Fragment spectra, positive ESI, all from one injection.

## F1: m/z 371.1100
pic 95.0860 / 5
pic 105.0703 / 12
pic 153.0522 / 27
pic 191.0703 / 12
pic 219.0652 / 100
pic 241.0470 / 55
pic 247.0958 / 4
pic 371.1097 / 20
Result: Low-mass fragments fit 105.0703 C8H9+. Ranked ion formulas (unconfirmed): C18H20NaO7+ (91% of fragment height). tR 721 s.

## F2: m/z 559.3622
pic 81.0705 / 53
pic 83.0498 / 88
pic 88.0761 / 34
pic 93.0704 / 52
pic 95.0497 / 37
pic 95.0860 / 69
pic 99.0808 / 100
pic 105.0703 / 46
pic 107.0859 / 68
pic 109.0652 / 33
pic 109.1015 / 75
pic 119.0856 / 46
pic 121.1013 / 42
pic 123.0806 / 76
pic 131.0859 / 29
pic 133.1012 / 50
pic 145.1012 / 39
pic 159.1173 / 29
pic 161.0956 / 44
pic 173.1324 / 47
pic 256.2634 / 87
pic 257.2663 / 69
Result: Low-mass fragments fit 173.1324 C13H17+, 159.1173 C12H15+, 145.1012 C11H13+, 133.1012 C10H13+, 131.0859 C10H11+, 123.0806 C8H11O+, 121.1013 C9H13+, 119.0856 C9H11+, 109.1015 C8H13+, 109.0652 C7H9O+, 107.0859 C8H11+, 105.0703 C8H9+, 99.0808 C6H11O+, 95.0860 C7H11+, 95.0497 C6H7O+, 93.0704 C7H9+, 88.0761 C4H10NO+, 83.0498 C5H7O+, 81.0705 C6H9+. tR 741 s.

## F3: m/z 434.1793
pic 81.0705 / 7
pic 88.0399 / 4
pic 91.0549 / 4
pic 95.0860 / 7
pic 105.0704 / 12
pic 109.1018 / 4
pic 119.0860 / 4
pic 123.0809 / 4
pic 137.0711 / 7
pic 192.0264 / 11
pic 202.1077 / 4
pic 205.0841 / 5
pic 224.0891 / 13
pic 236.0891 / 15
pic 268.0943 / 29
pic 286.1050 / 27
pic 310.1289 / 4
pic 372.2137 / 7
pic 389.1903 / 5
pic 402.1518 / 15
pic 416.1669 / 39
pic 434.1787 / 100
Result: Low-mass fragments fit 137.0711 C7H9N2O+, 123.0809 C8H11O+, 119.0860 C9H11+, 109.1018 C8H13+, 105.0704 C8H9+, 95.0860 C7H11+, 91.0549 C7H7+, 88.0399 C3H6NO2+, 81.0705 C6H9+. tR 727 s.

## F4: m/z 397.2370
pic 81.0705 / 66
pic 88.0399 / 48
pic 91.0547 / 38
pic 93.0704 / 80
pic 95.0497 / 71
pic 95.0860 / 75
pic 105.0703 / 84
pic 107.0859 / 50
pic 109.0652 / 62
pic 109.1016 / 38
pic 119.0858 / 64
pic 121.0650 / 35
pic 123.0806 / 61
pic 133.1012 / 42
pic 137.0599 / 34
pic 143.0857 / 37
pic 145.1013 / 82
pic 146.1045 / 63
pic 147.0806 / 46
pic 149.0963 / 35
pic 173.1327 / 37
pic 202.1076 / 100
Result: Best ion formula, uncertain: C25H33O4+. tR 733 s.
Possible structures for C25H32O4 [M+H]+ (probability): CC(C=CC=C(C)CCCc1ccoc1)=CCCC(C)C=C1OC(=O)C(C)=C1O 0.13; CC(=CC1C=C(C)C2CCC(C)C2C12OC(O)=C(C)C2=O)CCCc1ccoc1 0.09; CC(=CC=CC1(C)CCCc2ccoc21)CCCC(C)C=C1OC(=O)C(C)=C1O 0.04; not listed 0.74
Peak formulas, by exact mass: 81.0705 C6H9+; 91.0547 C7H7+; 93.0704 C7H9+; 95.0497 C6H7O+; 95.0860 C7H11+; 105.0703 C8H9+; 107.0859 C8H11+; 109.0652 C7H9O+; 109.1016 C8H13+; 119.0858 C9H11+; 121.0650 C8H9O+; 123.0806 C8H11O+; 133.1012 C10H13+; 137.0599 C8H9O2+; 143.0857 C11H11+; 145.1013 C11H13+; 147.0806 C10H11O+; 149.0963 C10H13O+; 173.1327 C13H17+

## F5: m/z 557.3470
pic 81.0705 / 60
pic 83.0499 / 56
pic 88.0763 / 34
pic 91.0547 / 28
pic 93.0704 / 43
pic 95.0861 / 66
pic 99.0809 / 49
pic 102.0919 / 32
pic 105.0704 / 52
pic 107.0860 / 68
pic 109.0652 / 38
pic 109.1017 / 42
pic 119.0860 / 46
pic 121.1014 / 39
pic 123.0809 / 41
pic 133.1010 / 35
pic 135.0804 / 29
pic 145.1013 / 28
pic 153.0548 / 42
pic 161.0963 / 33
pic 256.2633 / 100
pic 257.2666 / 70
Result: Low-mass fragments fit 153.0548 C8H9O3+, 145.1013 C11H13+, 133.1010 C10H13+, 123.0809 C8H11O+, 121.1014 C9H13+, 119.0860 C9H11+, 109.1017 C8H13+, 109.0652 C7H9O+, 107.0860 C8H11+, 105.0704 C8H9+, 102.0919 C5H12NO+, 99.0809 C6H11O+, 95.0861 C7H11+, 93.0704 C7H9+, 91.0547 C7H7+, 88.0763 C4H10NO+, 83.0499 C5H7O+, 81.0705 C6H9+. Possible markers: 91.0547 (benzyl or tropylium). tR 744 s.

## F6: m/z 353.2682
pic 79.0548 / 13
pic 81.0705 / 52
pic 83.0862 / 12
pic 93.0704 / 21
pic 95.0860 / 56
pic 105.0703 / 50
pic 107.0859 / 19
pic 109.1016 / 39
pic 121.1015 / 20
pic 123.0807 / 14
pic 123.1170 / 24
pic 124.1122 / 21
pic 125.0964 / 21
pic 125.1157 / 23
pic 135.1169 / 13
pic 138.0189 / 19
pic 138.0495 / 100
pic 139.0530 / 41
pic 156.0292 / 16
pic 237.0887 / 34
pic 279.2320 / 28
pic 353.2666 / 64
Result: Low-mass fragments fit 135.1169 C10H15+, 125.0964 C8H13O+, 124.1122 C8H14N+, 123.1170 C9H15+, 123.0807 C8H11O+, 121.1015 C9H13+, 109.1016 C8H13+, 107.0859 C8H11+, 105.0703 C8H9+, 95.0860 C7H11+, 93.0704 C7H9+, 83.0862 C6H11+, 81.0705 C6H9+, 79.0548 C6H7+. tR 726 s.

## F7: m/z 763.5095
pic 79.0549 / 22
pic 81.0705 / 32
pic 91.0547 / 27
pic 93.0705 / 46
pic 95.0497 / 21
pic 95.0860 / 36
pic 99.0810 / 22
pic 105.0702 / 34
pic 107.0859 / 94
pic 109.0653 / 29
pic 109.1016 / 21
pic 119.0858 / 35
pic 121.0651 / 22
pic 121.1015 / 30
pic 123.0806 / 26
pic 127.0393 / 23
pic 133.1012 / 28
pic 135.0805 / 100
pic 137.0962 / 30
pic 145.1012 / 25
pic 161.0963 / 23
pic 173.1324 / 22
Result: Low-mass fragments fit 173.1324 C13H17+, 145.1012 C11H13+, 137.0962 C9H13O+, 135.0805 C9H11O+, 133.1012 C10H13+, 127.0393 C6H7O3+, 123.0806 C8H11O+, 121.1015 C9H13+, 121.0651 C8H9O+, 119.0858 C9H11+, 109.1016 C8H13+, 109.0653 C7H9O+, 107.0859 C8H11+, 105.0702 C8H9+, 99.0810 C6H11O+, 95.0860 C7H11+, 95.0497 C6H7O+, 93.0705 C7H9+, 91.0547 C7H7+, 81.0705 C6H9+, 79.0549 C6H7+. Possible markers: 91.0547 (benzyl or tropylium). tR 746 s.

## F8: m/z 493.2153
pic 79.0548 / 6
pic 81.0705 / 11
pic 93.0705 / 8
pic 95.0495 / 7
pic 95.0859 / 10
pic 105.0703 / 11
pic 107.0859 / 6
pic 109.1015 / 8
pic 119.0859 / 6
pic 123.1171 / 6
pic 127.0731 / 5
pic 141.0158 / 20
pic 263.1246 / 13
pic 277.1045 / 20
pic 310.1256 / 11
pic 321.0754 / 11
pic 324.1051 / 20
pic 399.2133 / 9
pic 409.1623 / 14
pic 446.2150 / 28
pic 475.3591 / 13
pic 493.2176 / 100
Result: Ion C22H34N2NaO9+, likely [M+Na]+ of C22H34N2O9; structure open. tR 720 s.
Peak formulas, by exact mass: 79.0548 C6H7+; 81.0705 C6H9+; 93.0705 C7H9+; 95.0495 C6H7O+; 95.0859 C7H11+; 105.0703 C8H9+; 107.0859 C8H11+; 109.1015 C8H13+; 119.0859 C9H11+; 123.1171 C9H15+; 127.0731 C5H12NaO2+; 141.0158 C4H6NaO4+; 263.1246 C10H19N2O6+; 310.1256 C13H21NNaO6+; 324.1051 C13H19NNaO7+; 399.2133 C19H31N2O7+ (C3H3NaO2 lost); 493.2176 precursor

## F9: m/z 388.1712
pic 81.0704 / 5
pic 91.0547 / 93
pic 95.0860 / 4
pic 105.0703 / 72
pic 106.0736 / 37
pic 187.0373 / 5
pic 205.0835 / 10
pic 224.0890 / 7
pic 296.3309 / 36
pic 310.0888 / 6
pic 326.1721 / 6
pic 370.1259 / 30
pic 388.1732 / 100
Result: Best ion formula, uncertain: C19H27NNaO6+. This scan alone may not settle the call. tR 719 s.
Possible structures for C19H27NO6 [M+Na]+ (probability): Harzianic acid, CCCC=CC=CC(O)=C1C(=O)C(CC(O)(C(=O)O)C(C)C)N(C)C1=O 0.28; not listed 0.72
Peak formulas, by exact mass: 81.0704 C6H9+; 91.0547 C7H7+; 95.0860 C7H11+; 105.0703 C8H9+; 187.0373 C9H8NaO3+; 205.0835 C10H14NaO3+; 224.0890 C9H15NNaO4+; 326.1721 C18H25NNaO3+ (CH2O3 lost); 388.1732 precursor

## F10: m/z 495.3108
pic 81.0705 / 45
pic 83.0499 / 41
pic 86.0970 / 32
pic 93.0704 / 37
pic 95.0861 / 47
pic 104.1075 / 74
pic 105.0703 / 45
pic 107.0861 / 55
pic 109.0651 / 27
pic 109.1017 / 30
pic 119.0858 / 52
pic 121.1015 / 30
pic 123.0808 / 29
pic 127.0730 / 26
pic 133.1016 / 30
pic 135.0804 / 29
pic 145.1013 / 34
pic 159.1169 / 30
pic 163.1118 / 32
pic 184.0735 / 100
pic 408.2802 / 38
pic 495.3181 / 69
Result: Low-mass fragments fit 159.1169 C12H15+, 145.1013 C11H13+, 133.1016 C10H13+, 123.0808 C8H11O+, 121.1015 C9H13+, 119.0858 C9H11+, 109.1017 C8H13+, 109.0651 C7H9O+, 107.0861 C8H11+, 105.0703 C8H9+, 104.1075 C5H14NO+, 95.0861 C7H11+, 93.0704 C7H9+, 86.0970 C5H12N+, 83.0499 C5H7O+, 81.0705 C6H9+. Possible markers: 104.1075 (choline). tR 717 s.

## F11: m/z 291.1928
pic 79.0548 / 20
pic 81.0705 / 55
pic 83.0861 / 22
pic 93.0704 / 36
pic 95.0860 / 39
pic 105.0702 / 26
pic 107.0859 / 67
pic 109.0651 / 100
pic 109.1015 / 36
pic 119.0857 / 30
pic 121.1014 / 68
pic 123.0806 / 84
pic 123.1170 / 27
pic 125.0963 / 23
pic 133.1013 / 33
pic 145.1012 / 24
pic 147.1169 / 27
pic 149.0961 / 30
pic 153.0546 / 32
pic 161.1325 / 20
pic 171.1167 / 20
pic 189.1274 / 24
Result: Low-mass fragments fit 125.0963 C8H13O+, 123.1170 C9H15+, 123.0806 C8H11O+, 121.1014 C9H13+, 109.1015 C8H13+, 109.0651 C7H9O+, 107.0859 C8H11+, 95.0860 C7H11+, 93.0704 C7H9+, 83.0861 C6H11+, 81.0705 C6H9+, 79.0548 C6H7+. Ranked ion formulas (unconfirmed): C16H28NaO3+ (100% of fragment height). tR 733 s.

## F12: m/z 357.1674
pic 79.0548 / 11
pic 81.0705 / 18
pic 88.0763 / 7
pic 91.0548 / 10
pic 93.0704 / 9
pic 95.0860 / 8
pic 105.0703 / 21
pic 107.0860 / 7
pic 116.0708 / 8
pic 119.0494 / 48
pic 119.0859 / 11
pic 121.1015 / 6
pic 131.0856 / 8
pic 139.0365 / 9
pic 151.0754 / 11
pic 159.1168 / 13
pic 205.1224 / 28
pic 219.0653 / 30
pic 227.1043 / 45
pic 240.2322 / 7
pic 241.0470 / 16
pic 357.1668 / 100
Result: Ion C19H26NaO5+, likely [M+Na]+ of C19H26O5; structure open. tR 718 s.
Peak formulas, by exact mass: 79.0548 C6H7+; 81.0705 C6H9+; 91.0548 C7H7+; 93.0704 C7H9+; 95.0860 C7H11+; 105.0703 C8H9+; 107.0860 C8H11+; 119.0494 C8H7O+; 119.0859 C9H11+; 121.1015 C9H13+; 131.0856 C10H11+; 139.0365 C5H8NaO3+; 151.0754 C9H11O2+; 159.1168 C12H15+; 205.1224 C13H17O2+; 219.0653 C12H11O4+; 227.1043 C13H16NaO2+; 241.0470 C12H10NaO4+; 357.1668 precursor

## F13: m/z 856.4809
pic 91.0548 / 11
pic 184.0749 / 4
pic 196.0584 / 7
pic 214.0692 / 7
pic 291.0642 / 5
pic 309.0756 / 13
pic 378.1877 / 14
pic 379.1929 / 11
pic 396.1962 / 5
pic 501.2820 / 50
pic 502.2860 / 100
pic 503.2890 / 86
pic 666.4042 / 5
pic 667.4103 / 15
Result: Best ion formula, uncertain: C45H71NNaO13+. tR 736 s.
Possible structures for C45H71NO13 [M+Na]+ (probability): CC=CC1OC(O)(C(C)C(O)C(C)C2OC(=O)C(OC)=CC(C)=CC(C)C(O)C(CC)C=C(C)CC(C)=CC=CC2O)CC(OC2CC(O)C(OC(N)=O)C(C)O2)C1C (in silico) 0.07; CC=CC1OC(O)(C(C)C(O)C(C)C2OC(=O)C(OC)=CC(C)=CC(C)C(O)C(C)C=C(C)CC(C)=CC=CC2OC)CC(OC2CC(O)C(OC(N)=O)C(C)O2)C1C (in silico) 0.05; not listed 0.88
Peak formulas, by exact mass: 91.0548 C7H7+; 196.0584 C7H11NNaO4+; 214.0692 C7H13NNaO5+; 291.0642 C16H12NaO4+; 309.0756 C18H13O5+; 379.1929 C24H27O4+; 396.1962 C27H26NO2+; 501.2820 C27H42NaO7+; 502.2860 C21H44NO12+; 503.2890 C28H41NO7+•

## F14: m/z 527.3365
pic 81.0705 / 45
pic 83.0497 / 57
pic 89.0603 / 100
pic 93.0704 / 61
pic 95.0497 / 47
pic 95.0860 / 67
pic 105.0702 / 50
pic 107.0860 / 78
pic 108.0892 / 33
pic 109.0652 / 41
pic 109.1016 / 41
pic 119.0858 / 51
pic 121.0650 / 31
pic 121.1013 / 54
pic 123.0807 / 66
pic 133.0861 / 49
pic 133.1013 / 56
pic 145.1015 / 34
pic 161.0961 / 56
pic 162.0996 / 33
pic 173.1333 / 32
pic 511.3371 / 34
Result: Best ion formula, uncertain: C32H47O6+. This scan alone may not settle the call. tR 737 s.
Peak formulas, by exact mass: 81.0705 C6H9+; 83.0497 C5H7O+; 93.0704 C7H9+; 95.0497 C6H7O+; 95.0860 C7H11+; 105.0702 C8H9+; 107.0860 C8H11+; 109.0652 C7H9O+; 109.1016 C8H13+; 119.0858 C9H11+; 121.0650 C8H9O+; 121.1013 C9H13+; 123.0807 C8H11O+; 133.1013 C10H13+; 145.1015 C11H13+; 161.0961 C11H13O+; 173.1333 C13H17+

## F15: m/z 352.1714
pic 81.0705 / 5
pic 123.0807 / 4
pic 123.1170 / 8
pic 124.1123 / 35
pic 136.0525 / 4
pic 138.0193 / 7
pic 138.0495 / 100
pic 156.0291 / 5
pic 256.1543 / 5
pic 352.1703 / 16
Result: Low-mass fragments fit 124.1123 C8H14N+, 123.1170 C9H15+. tR 727 s.

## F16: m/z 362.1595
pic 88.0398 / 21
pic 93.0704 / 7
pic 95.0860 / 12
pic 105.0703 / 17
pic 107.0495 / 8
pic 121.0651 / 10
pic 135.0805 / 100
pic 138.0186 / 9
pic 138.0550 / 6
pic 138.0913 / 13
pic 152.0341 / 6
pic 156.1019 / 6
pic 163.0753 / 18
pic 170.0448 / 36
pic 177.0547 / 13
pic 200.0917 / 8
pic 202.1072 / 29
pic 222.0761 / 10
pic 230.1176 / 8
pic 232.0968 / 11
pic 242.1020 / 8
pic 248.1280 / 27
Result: Ion C19H24NO6+, likely [M+H]+ of C19H23NO6; structure open. tR 717 s.
Peak formulas, by exact mass: 88.0398 C3H6NO2+; 93.0704 C7H9+; 95.0860 C7H11+; 105.0703 C8H9+; 107.0495 C7H7O+; 121.0651 C8H9O+; 135.0805 C9H11O+; 138.0186 C6H4NO3+; 138.0550 C7H8NO2+; 138.0913 C8H12NO+; 152.0341 C7H6NO3+; 156.1019 C8H14NO2+; 163.0753 C10H11O2+; 170.0448 C7H8NO4+; 177.0547 C10H9O3+; 200.0917 C9H14NO4+; 202.1072 C9H16NO4+; 222.0761 C11H12NO4+; 230.1176 C14H16NO2+; 232.0968 C13H14NO3+; 242.1020 C11H16NO5+; 248.1280 C14H18NO3+

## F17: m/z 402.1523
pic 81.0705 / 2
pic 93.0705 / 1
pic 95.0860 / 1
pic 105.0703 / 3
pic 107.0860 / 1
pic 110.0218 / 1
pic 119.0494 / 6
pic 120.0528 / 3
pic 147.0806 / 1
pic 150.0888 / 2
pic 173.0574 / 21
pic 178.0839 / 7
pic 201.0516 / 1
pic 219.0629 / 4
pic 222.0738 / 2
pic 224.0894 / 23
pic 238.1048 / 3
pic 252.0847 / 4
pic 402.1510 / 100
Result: Ion C19H25NNaO7+, likely [M+Na]+ of C19H25NO7; structure open. This ion alone may not settle the call. tR 745 s.
Peak formulas, by exact mass: 81.0705 C6H9+; 93.0705 C7H9+; 95.0860 C7H11+; 105.0703 C8H9+; 107.0860 C8H11+; 110.0218 C3H5NNaO2+; 119.0494 C8H7O+; 147.0806 C10H11O+; 150.0888 C7H13NNaO+; 173.0574 C9H10NaO2+; 178.0839 C8H13NNaO2+; 219.0629 C10H12NaO4+; 222.0738 C9H13NNaO4+; 224.0894 C9H15NNaO4+; 238.1048 C10H17NNaO4+; 252.0847 C10H15NNaO5+; 402.1510 precursor

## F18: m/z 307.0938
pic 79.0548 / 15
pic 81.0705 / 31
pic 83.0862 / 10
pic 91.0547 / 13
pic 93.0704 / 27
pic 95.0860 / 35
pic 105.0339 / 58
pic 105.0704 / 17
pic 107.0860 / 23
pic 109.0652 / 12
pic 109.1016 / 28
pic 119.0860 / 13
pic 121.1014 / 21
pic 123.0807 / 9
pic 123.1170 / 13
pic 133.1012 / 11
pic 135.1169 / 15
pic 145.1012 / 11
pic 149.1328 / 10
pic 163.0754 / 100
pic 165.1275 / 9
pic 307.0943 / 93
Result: Ion C17H16NaO4+, likely [M+Na]+ of C17H16O4; structure open. tR 728 s.
Possible structures for C17H16O4 [M+Na]+ (probability): CC(COC(=O)c1ccccc1)OC(=O)c1ccccc1 0.47; 3-benzoyloxypropyl benzoate, O=C(OCCCOC(=O)c1ccccc1)c1ccccc1 0.14; not listed 0.39
Peak formulas, by exact mass: 79.0548 C6H7+; 81.0705 C6H9+; 83.0862 C6H11+; 91.0547 C7H7+; 93.0704 C7H9+; 95.0860 C7H11+; 105.0339 C7H5O+; 105.0704 C8H9+; 107.0860 C8H11+; 109.0652 C7H9O+; 119.0860 C9H11+; 121.1014 C9H13+; 123.0807 C8H11O+; 133.1012 C10H13+; 145.1012 C11H13+; 163.0754 C10H11O2+; 307.0943 precursor

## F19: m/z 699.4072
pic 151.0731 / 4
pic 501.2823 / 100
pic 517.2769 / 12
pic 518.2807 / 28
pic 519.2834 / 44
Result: Ion C38H60NaO10+, likely [M+Na]+ of C38H60O10; structure open. tR 739 s.
Peak formulas, by exact mass: 151.0731 C7H12NaO2+; 501.2823 C27H42NaO7+; 517.2769 C27H42NaO8+

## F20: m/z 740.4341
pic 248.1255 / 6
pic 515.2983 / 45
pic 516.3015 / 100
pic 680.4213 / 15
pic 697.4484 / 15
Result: Best ion formula, uncertain: C40H63NNaO10+. tR 744 s.

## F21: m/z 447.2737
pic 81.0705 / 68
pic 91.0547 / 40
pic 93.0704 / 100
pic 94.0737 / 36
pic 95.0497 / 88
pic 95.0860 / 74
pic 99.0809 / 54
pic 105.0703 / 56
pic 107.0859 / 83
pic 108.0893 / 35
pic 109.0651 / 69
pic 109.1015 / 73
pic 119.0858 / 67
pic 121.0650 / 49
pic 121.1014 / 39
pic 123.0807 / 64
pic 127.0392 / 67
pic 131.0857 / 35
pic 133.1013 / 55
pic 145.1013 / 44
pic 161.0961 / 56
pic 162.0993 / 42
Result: Best ion formula, uncertain: C26H39O6+. tR 729 s.
Peak formulas, by exact mass: 81.0705 C6H9+; 91.0547 C7H7+; 93.0704 C7H9+; 95.0497 C6H7O+; 95.0860 C7H11+; 99.0809 C6H11O+; 105.0703 C8H9+; 107.0859 C8H11+; 109.0651 C7H9O+; 109.1015 C8H13+; 119.0858 C9H11+; 121.0650 C8H9O+; 121.1014 C9H13+; 123.0807 C8H11O+; 127.0392 C6H7O3+; 131.0857 C10H11+; 133.1013 C10H13+; 145.1013 C11H13+; 161.0961 C11H13O+

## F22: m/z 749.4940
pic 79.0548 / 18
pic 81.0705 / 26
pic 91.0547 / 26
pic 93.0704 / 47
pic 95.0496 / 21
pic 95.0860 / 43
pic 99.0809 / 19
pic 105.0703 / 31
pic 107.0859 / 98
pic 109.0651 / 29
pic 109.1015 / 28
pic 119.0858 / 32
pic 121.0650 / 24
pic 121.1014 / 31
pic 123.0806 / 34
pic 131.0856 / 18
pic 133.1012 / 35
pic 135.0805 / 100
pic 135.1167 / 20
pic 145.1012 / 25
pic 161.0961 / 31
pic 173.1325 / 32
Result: Low-mass fragments fit 173.1325 C13H17+, 145.1012 C11H13+, 135.1167 C10H15+, 135.0805 C9H11O+, 133.1012 C10H13+, 131.0856 C10H11+, 123.0806 C8H11O+, 121.1014 C9H13+, 121.0650 C8H9O+, 119.0858 C9H11+, 109.1015 C8H13+, 109.0651 C7H9O+, 107.0859 C8H11+, 105.0703 C8H9+, 99.0809 C6H11O+, 95.0860 C7H11+, 95.0496 C6H7O+, 93.0704 C7H9+, 91.0547 C7H7+, 81.0705 C6H9+, 79.0548 C6H7+. Possible markers: 91.0547 (benzyl or tropylium). Ranked ion formulas (unconfirmed): C41H69N2O10+ (100% of fragment height). tR 728 s.

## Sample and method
Source given for the study: Streptomyces
Acquired on: Q Exactive
Extract: methanol
Study: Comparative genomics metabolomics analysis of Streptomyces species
